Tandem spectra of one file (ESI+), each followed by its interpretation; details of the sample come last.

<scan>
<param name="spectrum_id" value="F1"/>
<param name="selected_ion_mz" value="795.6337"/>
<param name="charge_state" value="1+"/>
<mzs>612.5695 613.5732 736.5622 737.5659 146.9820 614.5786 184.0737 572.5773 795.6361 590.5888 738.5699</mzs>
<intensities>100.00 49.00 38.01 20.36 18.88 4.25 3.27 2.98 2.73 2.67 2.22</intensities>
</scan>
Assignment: Likely formula C44H89N2O6P ([M+Na]+, ion C44H89N2NaO6P+). It comes off at 1351 s.
Annotated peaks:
- 795.6361 precursor
- 736.5622 C41H80NNaO6P+ (loss of C3H9N)
- 146.9820 C2H5NaO4P+

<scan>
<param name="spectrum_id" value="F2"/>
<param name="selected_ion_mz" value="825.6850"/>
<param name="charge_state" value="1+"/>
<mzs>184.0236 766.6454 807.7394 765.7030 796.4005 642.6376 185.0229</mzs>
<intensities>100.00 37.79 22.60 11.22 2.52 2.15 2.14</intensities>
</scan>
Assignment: Tentative composition C48H94N2O6P+. This scan alone may not settle the call. It comes off at 1357 s.

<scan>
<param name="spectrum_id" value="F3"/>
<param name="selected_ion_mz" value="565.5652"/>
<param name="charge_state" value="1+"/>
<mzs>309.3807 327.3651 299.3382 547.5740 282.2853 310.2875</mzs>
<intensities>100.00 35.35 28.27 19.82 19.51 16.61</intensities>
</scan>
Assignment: The ion is C36H73N2O2+. This scan alone may not settle the call. Some main peaks are unassigned, so the spectrum may be mixed. It comes off at 1359 s.

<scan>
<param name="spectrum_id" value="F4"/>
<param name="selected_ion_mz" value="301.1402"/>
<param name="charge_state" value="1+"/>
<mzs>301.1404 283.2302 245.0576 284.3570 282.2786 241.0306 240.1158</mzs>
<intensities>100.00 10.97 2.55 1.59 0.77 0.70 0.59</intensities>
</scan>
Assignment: Tentative composition C16H22NaO4+. This scan alone may not settle the call. It comes off at 1365 s.

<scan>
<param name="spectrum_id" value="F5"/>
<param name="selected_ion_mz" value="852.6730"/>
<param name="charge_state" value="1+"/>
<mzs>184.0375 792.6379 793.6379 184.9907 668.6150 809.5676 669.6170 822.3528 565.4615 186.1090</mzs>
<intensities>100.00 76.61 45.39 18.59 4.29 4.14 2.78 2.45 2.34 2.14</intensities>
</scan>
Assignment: Tentative composition C50H93NO7P+. The selected precursor is its M+2 isotope peak. It comes off at 1367 s.

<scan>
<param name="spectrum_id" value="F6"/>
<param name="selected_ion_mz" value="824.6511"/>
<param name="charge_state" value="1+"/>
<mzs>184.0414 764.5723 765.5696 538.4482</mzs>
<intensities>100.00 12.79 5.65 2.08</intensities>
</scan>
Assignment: Tentative composition C48H91NO7P+. This scan alone may not settle the call. Some main peaks are unassigned, so the spectrum may be mixed. It comes off at 1368 s.

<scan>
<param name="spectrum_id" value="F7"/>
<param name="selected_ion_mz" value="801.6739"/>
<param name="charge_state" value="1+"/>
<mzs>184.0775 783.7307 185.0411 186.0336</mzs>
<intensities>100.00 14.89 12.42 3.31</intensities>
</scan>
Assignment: Tentative composition C46H92N2O6P+. The selected precursor is its M+2 isotope peak. It comes off at 1370 s.

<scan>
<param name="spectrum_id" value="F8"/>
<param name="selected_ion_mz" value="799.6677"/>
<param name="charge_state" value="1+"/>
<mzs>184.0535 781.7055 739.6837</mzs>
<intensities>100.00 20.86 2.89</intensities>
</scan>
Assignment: Tentative composition C46H92N2O6P+. This scan alone may not settle the call. It comes off at 1372 s.

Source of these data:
Organism or sample type: Homo sapiens
Preparation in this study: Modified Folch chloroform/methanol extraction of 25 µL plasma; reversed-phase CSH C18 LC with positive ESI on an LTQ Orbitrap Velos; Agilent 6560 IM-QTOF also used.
Material: plasma
Extract: modified Folch chloroform/methanol
Method: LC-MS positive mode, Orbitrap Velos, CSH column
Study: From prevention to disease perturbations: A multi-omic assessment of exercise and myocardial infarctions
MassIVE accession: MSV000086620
